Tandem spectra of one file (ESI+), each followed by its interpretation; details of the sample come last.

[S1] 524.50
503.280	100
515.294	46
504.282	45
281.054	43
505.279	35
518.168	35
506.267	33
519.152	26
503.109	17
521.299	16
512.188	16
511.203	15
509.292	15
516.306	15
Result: Reads as siloxane background ion. A better scan would help confirm this. Confidence 0.93. tR 927 s.

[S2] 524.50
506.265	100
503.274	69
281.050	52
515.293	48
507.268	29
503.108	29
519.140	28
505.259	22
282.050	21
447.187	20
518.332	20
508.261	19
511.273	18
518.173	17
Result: Reads as siloxane background ion. A better scan would help confirm this. Confidence 0.93. tR 933 s.

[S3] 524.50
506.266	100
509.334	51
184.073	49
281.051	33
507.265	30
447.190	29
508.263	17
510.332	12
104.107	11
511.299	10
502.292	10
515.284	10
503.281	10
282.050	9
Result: Reads as siloxane background ion. A better scan would help confirm this. Confidence 0.93. tR 940 s.

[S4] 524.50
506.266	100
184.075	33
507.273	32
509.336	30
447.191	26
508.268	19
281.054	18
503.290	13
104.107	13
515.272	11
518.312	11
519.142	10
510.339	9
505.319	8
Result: Reads as siloxane background ion. A better scan would help confirm this. Confidence 0.93. tR 939 s.

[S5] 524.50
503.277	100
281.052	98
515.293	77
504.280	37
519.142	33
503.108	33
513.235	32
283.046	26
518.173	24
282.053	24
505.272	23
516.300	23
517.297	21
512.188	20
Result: Reads as siloxane background ion. A better scan would help confirm this. Confidence 0.93. tR 930 s.

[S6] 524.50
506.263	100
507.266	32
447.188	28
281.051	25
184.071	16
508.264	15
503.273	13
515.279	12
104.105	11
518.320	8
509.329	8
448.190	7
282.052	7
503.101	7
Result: Reads as siloxane background ion. A better scan would help confirm this. Confidence 0.93. tR 938 s.

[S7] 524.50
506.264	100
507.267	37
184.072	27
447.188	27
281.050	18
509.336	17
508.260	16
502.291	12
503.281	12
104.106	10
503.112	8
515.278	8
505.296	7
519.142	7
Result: Reads as siloxane background ion. A better scan would help confirm this. Confidence 0.93. tR 939 s.

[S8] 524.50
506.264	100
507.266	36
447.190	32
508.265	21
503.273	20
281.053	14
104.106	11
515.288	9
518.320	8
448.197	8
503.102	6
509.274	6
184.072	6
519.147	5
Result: Reads as siloxane background ion. A better scan would help confirm this. Confidence 0.93. tR 935 s.

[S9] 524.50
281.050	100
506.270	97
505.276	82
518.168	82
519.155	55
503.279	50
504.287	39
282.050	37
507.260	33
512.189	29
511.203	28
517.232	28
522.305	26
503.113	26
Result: Reads as siloxane background ion. A better scan would help confirm this. Confidence 0.93. tR 921 s.

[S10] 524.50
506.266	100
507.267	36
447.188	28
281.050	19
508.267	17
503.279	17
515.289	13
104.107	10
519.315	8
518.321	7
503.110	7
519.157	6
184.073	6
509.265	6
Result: Reads as siloxane background ion. A better scan would help confirm this. Confidence 0.93. tR 936 s.

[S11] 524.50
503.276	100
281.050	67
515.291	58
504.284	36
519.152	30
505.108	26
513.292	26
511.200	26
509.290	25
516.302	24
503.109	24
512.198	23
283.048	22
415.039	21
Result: Reads as siloxane background ion. A better scan would help confirm this. Confidence 0.93. tR 931 s.

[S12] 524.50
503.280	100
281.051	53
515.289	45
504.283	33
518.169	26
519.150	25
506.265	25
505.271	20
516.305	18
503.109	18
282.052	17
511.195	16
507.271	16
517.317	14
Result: Reads as siloxane background ion. A better scan would help confirm this. Confidence 0.93. tR 926 s.

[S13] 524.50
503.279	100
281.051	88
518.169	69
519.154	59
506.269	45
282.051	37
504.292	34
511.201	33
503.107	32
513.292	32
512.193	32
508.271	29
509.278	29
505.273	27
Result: Reads as siloxane background ion. A better scan would help confirm this. Confidence 0.93. tR 922 s.

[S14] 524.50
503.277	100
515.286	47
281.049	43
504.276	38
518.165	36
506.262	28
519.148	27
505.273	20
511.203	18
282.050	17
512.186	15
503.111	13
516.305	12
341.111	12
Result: Reads as siloxane background ion. A better scan would help confirm this. Confidence 0.93. tR 925 s.

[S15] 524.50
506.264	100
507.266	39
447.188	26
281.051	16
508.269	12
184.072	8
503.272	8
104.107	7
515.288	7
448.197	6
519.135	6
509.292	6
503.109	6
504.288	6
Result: Reads as siloxane background ion. A better scan would help confirm this. Confidence 0.93. tR 937 s.

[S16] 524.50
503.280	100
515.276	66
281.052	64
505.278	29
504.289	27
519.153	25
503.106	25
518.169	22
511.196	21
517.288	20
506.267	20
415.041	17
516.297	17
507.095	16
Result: Reads as siloxane background ion. A better scan would help confirm this. Confidence 0.93. tR 930 s.

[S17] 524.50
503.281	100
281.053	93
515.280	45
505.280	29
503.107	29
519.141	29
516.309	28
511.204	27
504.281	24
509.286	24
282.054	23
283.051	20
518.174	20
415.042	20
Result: Reads as siloxane background ion. A better scan would help confirm this. Confidence 0.93. tR 928 s.

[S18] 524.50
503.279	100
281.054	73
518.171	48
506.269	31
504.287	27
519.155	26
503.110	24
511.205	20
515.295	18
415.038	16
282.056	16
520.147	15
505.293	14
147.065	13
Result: Reads as siloxane background ion. A better scan would help confirm this. Confidence 0.93. tR 924 s.

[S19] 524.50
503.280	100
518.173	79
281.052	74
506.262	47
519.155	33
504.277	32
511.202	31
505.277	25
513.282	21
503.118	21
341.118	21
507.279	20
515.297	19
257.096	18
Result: Reads as siloxane background ion. A better scan would help confirm this. Confidence 0.93. tR 923 s.

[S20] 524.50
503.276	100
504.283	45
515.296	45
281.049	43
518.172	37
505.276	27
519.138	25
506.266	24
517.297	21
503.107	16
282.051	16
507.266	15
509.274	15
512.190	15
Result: Reads as siloxane background ion. A better scan would help confirm this. Confidence 0.93. tR 926 s.

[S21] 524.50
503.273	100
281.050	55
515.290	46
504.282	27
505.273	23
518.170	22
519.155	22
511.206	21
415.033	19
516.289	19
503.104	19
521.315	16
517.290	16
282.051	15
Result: Reads as siloxane background ion. A better scan would help confirm this. Confidence 0.93. tR 929 s.

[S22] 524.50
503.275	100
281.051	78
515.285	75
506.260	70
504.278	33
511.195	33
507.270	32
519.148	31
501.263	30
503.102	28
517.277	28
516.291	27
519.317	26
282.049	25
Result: Reads as siloxane background ion. A better scan would help confirm this. Confidence 0.93. tR 933 s.

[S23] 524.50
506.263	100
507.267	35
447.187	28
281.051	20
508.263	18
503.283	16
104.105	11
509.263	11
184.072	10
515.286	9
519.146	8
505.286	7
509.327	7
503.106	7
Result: Reads as siloxane background ion. A better scan would help confirm this. Confidence 0.93. tR 937 s.

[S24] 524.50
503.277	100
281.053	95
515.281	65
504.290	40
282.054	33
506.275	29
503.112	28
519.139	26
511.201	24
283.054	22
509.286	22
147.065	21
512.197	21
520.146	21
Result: Reads as siloxane background ion. A better scan would help confirm this. Confidence 0.93. tR 932 s.

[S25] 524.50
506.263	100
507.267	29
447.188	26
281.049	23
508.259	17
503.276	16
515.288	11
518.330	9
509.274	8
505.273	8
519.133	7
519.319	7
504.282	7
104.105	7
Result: Reads as siloxane background ion. A better scan would help confirm this. Confidence 0.93. tR 935 s.

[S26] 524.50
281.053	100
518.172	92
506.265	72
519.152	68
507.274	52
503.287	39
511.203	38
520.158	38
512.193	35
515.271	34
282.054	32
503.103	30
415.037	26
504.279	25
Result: Reads as siloxane background ion. A better scan would help confirm this. Confidence 0.93. tR 921 s.

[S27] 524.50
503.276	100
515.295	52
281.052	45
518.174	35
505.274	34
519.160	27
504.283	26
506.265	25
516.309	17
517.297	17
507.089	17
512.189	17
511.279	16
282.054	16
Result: Reads as siloxane background ion. A better scan would help confirm this. Confidence 0.93. tR 928 s.

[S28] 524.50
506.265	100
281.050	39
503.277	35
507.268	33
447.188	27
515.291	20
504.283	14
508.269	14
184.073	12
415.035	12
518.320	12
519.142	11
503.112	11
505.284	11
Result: Reads as siloxane background ion. A better scan would help confirm this. Confidence 0.93. tR 934 s.

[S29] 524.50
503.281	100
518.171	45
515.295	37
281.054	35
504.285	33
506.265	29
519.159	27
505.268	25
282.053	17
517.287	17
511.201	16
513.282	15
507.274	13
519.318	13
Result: Reads as siloxane background ion. A better scan would help confirm this. Confidence 0.93. tR 924 s.

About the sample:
Organism: Homo sapiens
MS platform: TripleTOF 5600+
Study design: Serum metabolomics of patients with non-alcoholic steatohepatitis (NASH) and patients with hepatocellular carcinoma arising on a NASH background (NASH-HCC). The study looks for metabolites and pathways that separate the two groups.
Sample metadata: material: serum; clinical group: NASH with hepatocellular carcinoma; method: SWATH positive mode
Study: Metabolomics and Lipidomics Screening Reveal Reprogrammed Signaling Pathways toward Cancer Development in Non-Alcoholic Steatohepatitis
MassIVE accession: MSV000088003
